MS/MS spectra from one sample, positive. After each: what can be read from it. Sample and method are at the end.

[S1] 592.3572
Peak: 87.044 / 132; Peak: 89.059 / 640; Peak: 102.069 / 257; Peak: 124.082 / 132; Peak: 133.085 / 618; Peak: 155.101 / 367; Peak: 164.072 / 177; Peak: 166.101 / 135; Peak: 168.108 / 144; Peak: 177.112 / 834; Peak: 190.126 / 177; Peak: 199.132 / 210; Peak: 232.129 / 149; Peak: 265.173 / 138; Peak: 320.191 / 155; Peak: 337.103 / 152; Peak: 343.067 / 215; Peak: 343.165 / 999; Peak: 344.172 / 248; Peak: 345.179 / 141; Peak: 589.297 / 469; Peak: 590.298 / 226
Fragments with one fitting formula: 89.059 C4H9O2+, 87.044 C4H7O2+. Commonly read as 89.059 (polyethylene glycol unit), though other structures fit. RT = 228 s

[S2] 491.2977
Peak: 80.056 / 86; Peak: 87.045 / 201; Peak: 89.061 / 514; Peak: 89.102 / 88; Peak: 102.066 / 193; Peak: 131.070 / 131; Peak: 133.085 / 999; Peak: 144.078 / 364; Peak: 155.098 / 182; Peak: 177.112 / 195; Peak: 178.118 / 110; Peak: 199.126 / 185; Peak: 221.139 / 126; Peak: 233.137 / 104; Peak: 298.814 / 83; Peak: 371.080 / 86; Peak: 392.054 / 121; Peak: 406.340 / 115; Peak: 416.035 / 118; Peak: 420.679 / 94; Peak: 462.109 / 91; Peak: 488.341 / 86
Fragments with one fitting formula: 89.061 C4H9O2+, 87.045 C4H7O2+. Commonly read as 89.061 (polyethylene glycol unit), though other structures fit. RT = 219 s

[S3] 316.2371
Peak: 80.052 / 31; Peak: 85.026 / 259; Peak: 85.100 / 28 "C6H13+"; Peak: 86.028 / 55; Peak: 95.082 / 21; Peak: 105.031 / 73 "C5H6NaO+"; Peak: 148.949 / 37; Peak: 149.055 / 604; Peak: 150.057 / 79; Peak: 191.165 / 23; Peak: 198.011 / 25; Peak: 214.146 / 25; Peak: 222.033 / 20; Peak: 223.047 / 23; Peak: 231.110 / 22; Peak: 252.094 / 24; Peak: 257.168 / 61; Peak: 258.171 / 33; Peak: 300.143 / 24; Peak: 304.148 / 29; Peak: 314.217 / 20; Peak: 316.237 / 999 "precursor"
Tentative composition C17H31N3NaO+. This ion alone may not settle the call. Confidence 0.60. RT = 261 s

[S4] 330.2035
Peak: 77.033 / 42; Peak: 86.097 / 70 "C5H12N+"; Peak: 119.039 / 54; Peak: 121.060 / 48; Peak: 123.056 / 56; Peak: 149.060 / 999 "C9H9O2+"; Peak: 168.998 / 54; Peak: 170.025 / 64; Peak: 186.122 / 54; Peak: 189.128 / 42 "C13H17O+"; Peak: 204.943 / 62; Peak: 213.071 / 50; Peak: 217.123 / 235 "C14H17O2+"; Peak: 225.051 / 60; Peak: 225.104 / 76; Peak: 237.025 / 50; Peak: 244.031 / 44; Peak: 257.010 / 56; Peak: 275.052 / 50; Peak: 278.882 / 42; Peak: 302.003 / 48; Peak: 328.095 / 58
Tentative composition C20H28NO3+. A better scan would help confirm this. Confidence 0.65. RT = 52 s

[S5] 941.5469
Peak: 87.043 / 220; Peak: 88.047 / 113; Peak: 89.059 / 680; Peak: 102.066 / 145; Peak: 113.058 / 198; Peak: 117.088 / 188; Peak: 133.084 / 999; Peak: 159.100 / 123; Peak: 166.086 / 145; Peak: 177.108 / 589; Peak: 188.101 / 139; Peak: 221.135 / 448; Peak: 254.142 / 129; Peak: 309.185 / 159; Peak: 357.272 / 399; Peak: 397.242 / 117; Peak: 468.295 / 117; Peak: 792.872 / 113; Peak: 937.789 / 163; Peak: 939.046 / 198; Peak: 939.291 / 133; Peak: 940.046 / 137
Fragments with one fitting formula: 89.059 C4H9O2+, 87.043 C4H7O2+. Commonly read as 89.059 (polyethylene glycol unit), though other structures fit. RT = 260 s

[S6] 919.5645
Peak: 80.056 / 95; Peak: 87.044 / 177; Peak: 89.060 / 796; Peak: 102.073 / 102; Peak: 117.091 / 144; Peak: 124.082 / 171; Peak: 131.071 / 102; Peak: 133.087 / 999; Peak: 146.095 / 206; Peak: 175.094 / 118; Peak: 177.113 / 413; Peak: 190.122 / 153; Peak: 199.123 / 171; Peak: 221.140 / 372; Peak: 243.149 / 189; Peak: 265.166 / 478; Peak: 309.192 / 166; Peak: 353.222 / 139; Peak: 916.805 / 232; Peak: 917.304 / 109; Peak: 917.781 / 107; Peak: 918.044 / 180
Fragments with one fitting formula: 89.060 C4H9O2+, 87.044 C4H7O2+. Commonly read as 89.060 (polyethylene glycol unit), though other structures fit. RT = 259 s

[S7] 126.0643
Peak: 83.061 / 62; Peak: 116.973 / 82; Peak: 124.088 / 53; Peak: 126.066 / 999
Tentative composition C5H8N3O+. RT = 519 s

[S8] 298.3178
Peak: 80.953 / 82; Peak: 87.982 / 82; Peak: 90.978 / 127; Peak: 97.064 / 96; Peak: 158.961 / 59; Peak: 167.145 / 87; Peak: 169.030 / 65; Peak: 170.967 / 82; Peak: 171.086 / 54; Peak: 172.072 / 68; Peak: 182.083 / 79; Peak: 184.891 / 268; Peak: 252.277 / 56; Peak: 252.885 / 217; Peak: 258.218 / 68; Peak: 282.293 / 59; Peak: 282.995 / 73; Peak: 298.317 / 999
Neutral losses: C2H6O to 252.277. RT = 505 s

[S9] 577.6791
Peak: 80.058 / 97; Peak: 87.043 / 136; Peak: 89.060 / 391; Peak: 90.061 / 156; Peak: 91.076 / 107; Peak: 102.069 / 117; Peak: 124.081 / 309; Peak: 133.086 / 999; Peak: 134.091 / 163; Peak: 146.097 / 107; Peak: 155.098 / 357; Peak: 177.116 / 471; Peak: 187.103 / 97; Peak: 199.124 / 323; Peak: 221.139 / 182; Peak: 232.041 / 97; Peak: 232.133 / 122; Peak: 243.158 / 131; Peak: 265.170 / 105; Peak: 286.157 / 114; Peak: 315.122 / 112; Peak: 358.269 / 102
Fragments with one fitting formula: 91.076 C4H11O2+, 89.060 C4H9O2+, 87.043 C4H7O2+. Commonly read as 89.060 (polyethylene glycol unit), though other structures fit. RT = 227 s

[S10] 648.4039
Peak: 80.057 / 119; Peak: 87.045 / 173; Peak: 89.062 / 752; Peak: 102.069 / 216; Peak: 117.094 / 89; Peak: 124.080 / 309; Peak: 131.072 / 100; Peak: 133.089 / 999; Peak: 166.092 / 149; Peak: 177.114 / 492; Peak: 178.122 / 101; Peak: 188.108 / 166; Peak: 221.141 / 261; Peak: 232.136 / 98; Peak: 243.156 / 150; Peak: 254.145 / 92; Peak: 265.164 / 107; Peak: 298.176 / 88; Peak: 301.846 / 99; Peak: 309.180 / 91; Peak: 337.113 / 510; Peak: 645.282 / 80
Fragments with one fitting formula: 89.062 C4H9O2+, 87.045 C4H7O2+. Commonly read as 89.062 (polyethylene glycol unit), though other structures fit. RT = 245 s

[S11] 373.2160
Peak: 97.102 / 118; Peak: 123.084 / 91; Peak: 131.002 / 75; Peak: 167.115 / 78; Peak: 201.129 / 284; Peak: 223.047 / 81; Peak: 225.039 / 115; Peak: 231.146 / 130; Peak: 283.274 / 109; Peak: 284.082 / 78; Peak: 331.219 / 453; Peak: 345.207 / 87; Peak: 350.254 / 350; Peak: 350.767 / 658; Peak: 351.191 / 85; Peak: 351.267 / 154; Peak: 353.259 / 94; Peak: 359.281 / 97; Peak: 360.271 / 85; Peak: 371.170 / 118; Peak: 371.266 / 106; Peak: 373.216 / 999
Fragments with one fitting formula: 97.102 C7H13+. RT = 420 s

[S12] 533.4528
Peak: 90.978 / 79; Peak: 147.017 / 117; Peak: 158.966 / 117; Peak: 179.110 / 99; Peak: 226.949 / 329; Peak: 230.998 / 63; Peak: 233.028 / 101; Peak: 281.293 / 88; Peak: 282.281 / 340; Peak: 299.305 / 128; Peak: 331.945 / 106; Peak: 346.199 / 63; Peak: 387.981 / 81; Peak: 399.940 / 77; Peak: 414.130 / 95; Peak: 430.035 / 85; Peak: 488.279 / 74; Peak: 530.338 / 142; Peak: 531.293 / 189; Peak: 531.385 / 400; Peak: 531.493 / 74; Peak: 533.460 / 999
Tentative composition C29H61N2O6+. A better scan would help confirm this. RT = 630 s

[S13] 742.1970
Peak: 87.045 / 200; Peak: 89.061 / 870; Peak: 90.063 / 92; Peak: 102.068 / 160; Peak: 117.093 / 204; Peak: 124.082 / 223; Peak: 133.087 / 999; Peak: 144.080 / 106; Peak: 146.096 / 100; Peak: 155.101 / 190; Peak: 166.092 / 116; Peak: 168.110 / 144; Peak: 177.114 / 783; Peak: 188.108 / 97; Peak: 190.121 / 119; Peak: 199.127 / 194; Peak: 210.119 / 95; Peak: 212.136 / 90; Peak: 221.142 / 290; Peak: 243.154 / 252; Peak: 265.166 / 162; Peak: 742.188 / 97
Fragments with one fitting formula: 89.061 C4H9O2+, 87.045 C4H7O2+. Commonly read as 89.061 (polyethylene glycol unit), though other structures fit. RT = 250 s

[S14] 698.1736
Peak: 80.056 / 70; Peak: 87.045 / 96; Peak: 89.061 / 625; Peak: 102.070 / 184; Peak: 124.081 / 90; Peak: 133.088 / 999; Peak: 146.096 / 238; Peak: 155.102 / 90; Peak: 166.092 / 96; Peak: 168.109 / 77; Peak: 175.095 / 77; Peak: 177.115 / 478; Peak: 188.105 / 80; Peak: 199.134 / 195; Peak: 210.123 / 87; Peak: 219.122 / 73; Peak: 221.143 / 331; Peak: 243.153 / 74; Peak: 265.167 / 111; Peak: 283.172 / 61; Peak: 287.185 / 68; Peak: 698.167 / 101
Fragments with one fitting formula: 89.061 C4H9O2+, 87.045 C4H7O2+. Commonly read as 89.061 (polyethylene glycol unit), though other structures fit. RT = 247 s

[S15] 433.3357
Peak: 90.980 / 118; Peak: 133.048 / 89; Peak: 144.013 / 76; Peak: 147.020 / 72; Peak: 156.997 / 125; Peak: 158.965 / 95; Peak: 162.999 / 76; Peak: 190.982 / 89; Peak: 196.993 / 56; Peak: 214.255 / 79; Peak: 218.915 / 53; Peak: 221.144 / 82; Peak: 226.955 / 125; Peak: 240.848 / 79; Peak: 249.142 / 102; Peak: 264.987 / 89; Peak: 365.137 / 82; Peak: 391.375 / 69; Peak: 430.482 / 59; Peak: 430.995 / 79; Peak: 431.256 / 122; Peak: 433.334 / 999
Tentative composition C27H45O4+. A better scan would help confirm this. RT = 471 s

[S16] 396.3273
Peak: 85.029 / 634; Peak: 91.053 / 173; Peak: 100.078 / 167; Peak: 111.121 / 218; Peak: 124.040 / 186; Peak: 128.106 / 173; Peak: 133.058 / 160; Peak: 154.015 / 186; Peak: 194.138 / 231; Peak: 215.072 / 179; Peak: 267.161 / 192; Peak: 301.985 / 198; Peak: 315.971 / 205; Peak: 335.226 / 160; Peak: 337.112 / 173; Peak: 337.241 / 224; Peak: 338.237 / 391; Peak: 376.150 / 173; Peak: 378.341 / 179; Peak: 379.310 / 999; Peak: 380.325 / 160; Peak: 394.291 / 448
Unknown. RT = 332 s

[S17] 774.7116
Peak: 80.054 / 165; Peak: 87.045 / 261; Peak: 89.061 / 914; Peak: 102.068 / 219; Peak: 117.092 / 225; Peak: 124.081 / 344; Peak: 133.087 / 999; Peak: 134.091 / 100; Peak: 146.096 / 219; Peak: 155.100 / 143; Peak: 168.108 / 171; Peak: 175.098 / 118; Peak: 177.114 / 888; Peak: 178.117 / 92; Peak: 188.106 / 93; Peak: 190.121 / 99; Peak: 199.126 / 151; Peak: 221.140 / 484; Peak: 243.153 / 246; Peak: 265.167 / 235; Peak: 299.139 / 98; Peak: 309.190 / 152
Fragments with one fitting formula: 89.061 C4H9O2+, 87.045 C4H7O2+. Commonly read as 89.061 (polyethylene glycol unit), though other structures fit. RT = 252 s

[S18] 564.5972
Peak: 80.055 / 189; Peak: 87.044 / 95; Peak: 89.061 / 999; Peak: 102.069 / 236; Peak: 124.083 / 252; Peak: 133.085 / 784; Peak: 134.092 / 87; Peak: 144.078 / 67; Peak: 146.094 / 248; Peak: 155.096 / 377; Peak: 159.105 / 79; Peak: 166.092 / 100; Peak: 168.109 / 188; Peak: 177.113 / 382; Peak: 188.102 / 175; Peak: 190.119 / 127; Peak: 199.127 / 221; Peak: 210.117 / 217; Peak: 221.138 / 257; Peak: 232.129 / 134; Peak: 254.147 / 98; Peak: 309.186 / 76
Fragments with one fitting formula: 89.061 C4H9O2+, 87.044 C4H7O2+. Commonly read as 89.061 (polyethylene glycol unit), though other structures fit. RT = 239 s

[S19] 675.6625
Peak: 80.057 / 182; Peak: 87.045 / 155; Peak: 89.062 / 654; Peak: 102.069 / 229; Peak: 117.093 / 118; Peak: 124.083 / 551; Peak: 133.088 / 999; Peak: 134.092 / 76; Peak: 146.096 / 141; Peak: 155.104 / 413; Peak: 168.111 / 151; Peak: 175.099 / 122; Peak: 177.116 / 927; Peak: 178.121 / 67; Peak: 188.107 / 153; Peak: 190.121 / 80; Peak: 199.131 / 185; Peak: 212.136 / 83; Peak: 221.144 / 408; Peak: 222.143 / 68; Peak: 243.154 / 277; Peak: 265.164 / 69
Fragments with one fitting formula: 117.093 C6H13O2+, 87.045 C4H7O2+. RT = 247 s

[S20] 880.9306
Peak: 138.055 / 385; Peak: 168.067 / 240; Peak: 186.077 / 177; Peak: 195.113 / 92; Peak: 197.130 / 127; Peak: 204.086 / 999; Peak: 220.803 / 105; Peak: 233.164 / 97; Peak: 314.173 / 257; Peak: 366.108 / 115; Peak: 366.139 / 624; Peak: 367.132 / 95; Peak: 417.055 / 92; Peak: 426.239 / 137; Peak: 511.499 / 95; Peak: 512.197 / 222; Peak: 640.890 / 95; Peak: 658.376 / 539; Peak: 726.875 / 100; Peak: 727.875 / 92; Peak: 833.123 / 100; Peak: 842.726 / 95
No confident match or formula. RT = 172 s

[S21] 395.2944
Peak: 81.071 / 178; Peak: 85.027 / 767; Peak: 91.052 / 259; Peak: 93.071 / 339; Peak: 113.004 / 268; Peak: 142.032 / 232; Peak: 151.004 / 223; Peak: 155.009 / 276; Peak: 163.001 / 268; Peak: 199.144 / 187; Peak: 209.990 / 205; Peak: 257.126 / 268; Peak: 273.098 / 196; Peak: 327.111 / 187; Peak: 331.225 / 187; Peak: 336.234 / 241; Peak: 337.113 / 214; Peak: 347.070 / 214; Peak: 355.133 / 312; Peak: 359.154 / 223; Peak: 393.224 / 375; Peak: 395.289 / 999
Fragments with one fitting formula: 93.071 C7H9+, 81.071 C6H9+. RT = 320 s

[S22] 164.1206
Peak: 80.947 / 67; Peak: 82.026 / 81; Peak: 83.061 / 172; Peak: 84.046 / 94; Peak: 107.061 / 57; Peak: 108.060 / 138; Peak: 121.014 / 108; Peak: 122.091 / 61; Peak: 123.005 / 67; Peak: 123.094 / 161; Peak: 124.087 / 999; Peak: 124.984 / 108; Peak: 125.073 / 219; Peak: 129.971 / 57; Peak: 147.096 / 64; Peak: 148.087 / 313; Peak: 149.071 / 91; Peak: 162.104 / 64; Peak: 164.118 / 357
Fragments with one fitting formula: 83.061 C4H7N2+. RT = 531 s

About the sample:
Species: Homo sapiens
MS platform: impact
Sample: time: day 2; extract: ethanol-water (9:1); method: C18 reverse phase, ESI positive, Maxis Impact HD; clinical group: healthy; material: feces
Study: Malawi Legume Study
